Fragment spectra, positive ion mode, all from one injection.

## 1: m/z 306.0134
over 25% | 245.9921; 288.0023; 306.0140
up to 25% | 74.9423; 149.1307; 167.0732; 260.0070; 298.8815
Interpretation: [M+H]+ of C14H12BrNO2, probably 3-(4-bromophenyl)-3-pyridin-2-ylpropanoic acid, O=C(O)CC(c1ccc(Br)cc1)c1ccccn1. Eluted at 148 s.
Chance of each structure for C14H12BrNO2 [M+H]+: 3-(4-bromophenyl)-3-pyridin-2-ylpropanoic acid, O=C(O)CC(c1ccc(Br)cc1)c1ccccn1 (0.73); 3-(3-bromophenyl)-3-pyridin-2-ylpropanoic acid, O=C(O)CC(c1cccc(Br)c1)c1ccccn1 (0.04); something else (0.23)
Peak assignments: 167.0732 C12H9N+•; 245.9921 C12H9BrN+ (piece *C(c1ccc(Br)cc1)c1ccccn1); 260.0070 C13H11BrN+ (CH2O2 lost); 288.0023 C14H11BrNO+ (H2O lost); 306.0140 precursor

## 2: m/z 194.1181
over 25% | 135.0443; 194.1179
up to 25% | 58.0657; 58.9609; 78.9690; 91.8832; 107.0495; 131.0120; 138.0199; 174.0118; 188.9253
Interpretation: C11H16NO2+; most likely C11H16NO2 as [M]+. No structure assigned. Eluted at 165 s.
Chance of each structure for C11H16NO2 [M]+: (4-carboxyphenyl)methyl-trimethylazanium, C[N+](C)(C)Cc1ccc(C(=O)O)cc1 (0.48); (3-carboxyphenyl)methyl-trimethylazanium, C[N+](C)(C)Cc1cccc(C(=O)O)c1 (0.03); something else (0.49)
Peak assignments: 58.0657 C3H8N+; 135.0443 C8H7O2+ (C3H9N lost); 194.1179 precursor

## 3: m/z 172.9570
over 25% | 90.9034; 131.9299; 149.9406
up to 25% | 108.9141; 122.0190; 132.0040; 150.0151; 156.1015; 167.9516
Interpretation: Likely inorganic or metal-containing ion. Eluted at 166 s.

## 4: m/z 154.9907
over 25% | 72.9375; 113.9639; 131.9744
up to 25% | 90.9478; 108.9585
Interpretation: Likely inorganic or metal-containing ion. Eluted at 172 s.

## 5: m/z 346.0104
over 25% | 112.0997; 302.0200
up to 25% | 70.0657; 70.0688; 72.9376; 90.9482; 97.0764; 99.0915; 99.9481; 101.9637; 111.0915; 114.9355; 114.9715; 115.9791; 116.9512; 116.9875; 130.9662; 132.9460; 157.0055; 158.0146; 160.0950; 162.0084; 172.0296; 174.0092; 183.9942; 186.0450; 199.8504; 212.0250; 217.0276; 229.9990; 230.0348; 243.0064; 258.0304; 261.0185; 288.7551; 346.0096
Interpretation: Losses from the precursor: CO2 to 302.0200. Low-mass fragments fit 99.0915 C5H11N2+, 70.0657 C4H8N+. Often a marker: 70.0657 (proline immonium); isomers are possible. Formula: undetermined. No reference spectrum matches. Eluted at 191 s.

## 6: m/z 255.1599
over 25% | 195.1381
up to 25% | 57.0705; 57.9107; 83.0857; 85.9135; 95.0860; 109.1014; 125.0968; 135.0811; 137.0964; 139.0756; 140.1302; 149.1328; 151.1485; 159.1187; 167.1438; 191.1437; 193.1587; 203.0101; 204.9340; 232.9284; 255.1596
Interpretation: C14H23O4+; most likely C14H22O4 as [M+H]+. No structure assigned. Eluted at 205 s.
Peak assignments: 57.0705 C4H9+; 95.0860 C7H11+; 109.1014 C8H13+; 135.0811 C9H11O+; 137.0964 C9H13O+; 139.0756 C8H11O2+; 149.1328 C11H17+; 151.1485 C11H19+; 167.1438 C11H19O+ (C3H4O3 lost); 191.1437 C13H19O+ (CH2O2 + H2O lost); 193.1587 C13H21O+ (CH2O3 lost); 195.1381 C12H19O2+ (C2H4O2 lost); 255.1596 precursor

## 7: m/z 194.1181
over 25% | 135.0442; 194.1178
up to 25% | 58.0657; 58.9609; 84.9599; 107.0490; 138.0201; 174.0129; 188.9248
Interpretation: Tentatively (4-carboxyphenyl)methyl-trimethylazanium, C[N+](C)(C)Cc1ccc(C(=O)O)cc1 (C11H16NO2, [M]+). Eluted at 211 s.
Chance of each structure for C11H16NO2 [M]+: (4-carboxyphenyl)methyl-trimethylazanium, C[N+](C)(C)Cc1ccc(C(=O)O)cc1 (0.57); (3-carboxyphenyl)methyl-trimethylazanium, C[N+](C)(C)Cc1cccc(C(=O)O)c1 (0.06); something else (0.37)
Peak assignments: 58.0657 C3H8N+; 107.0490 C7H7O+ (C4H9NO lost); 135.0442 C8H7O2+ (C3H9N lost); 194.1178 precursor

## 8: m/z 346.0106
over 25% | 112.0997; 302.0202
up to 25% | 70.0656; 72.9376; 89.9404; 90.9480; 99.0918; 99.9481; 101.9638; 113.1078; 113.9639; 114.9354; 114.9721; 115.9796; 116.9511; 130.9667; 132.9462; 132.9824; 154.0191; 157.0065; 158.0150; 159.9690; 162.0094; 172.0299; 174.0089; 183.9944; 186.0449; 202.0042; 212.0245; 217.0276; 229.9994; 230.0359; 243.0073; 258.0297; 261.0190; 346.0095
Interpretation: Losses from the precursor: CO2 to 302.0202. Low-mass fragments fit 99.0918 C5H11N2+, 70.0656 C4H8N+. Often a marker: 70.0656 (proline immonium); isomers are possible. Formula: undetermined. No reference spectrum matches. Eluted at 222 s.

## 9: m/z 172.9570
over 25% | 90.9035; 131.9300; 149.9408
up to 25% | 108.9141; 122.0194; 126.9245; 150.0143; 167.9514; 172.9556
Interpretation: Likely inorganic or metal-containing ion. Eluted at 231 s.

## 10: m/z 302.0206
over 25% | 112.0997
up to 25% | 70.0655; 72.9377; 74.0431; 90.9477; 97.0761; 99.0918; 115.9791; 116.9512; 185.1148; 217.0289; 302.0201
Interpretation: Low-mass fragments fit 99.0918 C5H11N2+, 97.0761 C5H9N2+, 70.0655 C4H8N+. Often a marker: 70.0655 (proline immonium); isomers are possible. Formula: undetermined. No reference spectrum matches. Eluted at 235 s.

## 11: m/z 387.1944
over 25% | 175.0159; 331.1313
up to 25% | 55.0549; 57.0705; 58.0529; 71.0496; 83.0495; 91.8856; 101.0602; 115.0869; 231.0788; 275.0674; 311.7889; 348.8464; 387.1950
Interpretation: Losses from the precursor: C4H8 to 331.1313. Low-mass fragments fit 101.0602 C5H9O2+, 83.0495 C5H7O+, 71.0496 C4H7O+, 57.0705 C4H9+. Tentative formulas, best first: C24H28NaO3+ (82% of fragment height). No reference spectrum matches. Eluted at 256 s.

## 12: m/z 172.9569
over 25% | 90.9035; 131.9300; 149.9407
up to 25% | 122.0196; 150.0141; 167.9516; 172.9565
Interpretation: Likely inorganic or metal-containing ion. Eluted at 262 s.

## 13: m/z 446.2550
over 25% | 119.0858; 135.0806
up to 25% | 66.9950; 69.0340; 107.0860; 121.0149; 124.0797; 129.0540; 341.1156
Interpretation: C25H36NO6+; most likely C25H32O6 as [M+NH4]+. No structure assigned. Eluted at 263 s.
Chance of each structure for C25H32O6 [M+NH4]+: Cc1ccc(C2OC(C(O)CO)C3OC(c4ccc(C)c(C)c4)OC(C)C3O2)cc1C (0.13); Cc1ccc(C2OC3COC(c4ccc(C(C)C)cc4)OC3C(C(O)CO)O2)cc1C (0.09); Cc1ccc(C2OCC3OC(c4ccc(C(C)C)cc4)OC(C(O)CO)C3O2)cc1C (0.05); something else (0.73)
Peak assignments: 69.0340 C4H5O+; 107.0860 C8H11+; 119.0858 C9H11+; 129.0540 C6H9O3+; 135.0806 C9H11O+

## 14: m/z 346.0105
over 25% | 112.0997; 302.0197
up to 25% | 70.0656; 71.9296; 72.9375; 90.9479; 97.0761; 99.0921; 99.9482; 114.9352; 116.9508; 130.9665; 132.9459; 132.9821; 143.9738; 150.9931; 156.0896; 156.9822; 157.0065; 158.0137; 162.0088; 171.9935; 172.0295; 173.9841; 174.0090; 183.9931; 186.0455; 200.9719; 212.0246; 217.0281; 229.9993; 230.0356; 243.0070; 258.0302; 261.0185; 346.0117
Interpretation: Losses from the precursor: CO2 to 302.0197. Low-mass fragments fit 99.0921 C5H11N2+, 70.0656 C4H8N+. Often a marker: 70.0656 (proline immonium); isomers are possible. Formula: undetermined. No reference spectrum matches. Eluted at 270 s.

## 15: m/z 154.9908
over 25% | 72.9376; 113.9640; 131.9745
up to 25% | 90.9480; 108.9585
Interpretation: Likely inorganic or metal-containing ion. Eluted at 282 s.

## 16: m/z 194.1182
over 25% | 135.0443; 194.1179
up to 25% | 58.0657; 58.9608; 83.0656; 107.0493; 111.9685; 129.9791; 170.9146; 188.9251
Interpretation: Tentatively (4-carboxyphenyl)methyl-trimethylazanium, C[N+](C)(C)Cc1ccc(C(=O)O)cc1 (C11H16NO2, [M]+). Eluted at 288 s.
Chance of each structure for C11H16NO2 [M]+: (4-carboxyphenyl)methyl-trimethylazanium, C[N+](C)(C)Cc1ccc(C(=O)O)cc1 (0.58); (3-carboxyphenyl)methyl-trimethylazanium, C[N+](C)(C)Cc1cccc(C(=O)O)c1 (0.06); something else (0.36)
Peak assignments: 58.0657 C3H8N+; 107.0493 C7H7O+ (C4H9NO lost); 135.0443 C8H7O2+ (C3H9N lost); 194.1179 precursor

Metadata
Organism or sample type: Homo sapiens
Instrument: Q Exactive
Study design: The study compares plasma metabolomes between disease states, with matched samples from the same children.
Extract: methanol-water 4:1
Method: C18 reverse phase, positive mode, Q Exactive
Material: blood plasma
Clinical group: convalescent (healthy)
Data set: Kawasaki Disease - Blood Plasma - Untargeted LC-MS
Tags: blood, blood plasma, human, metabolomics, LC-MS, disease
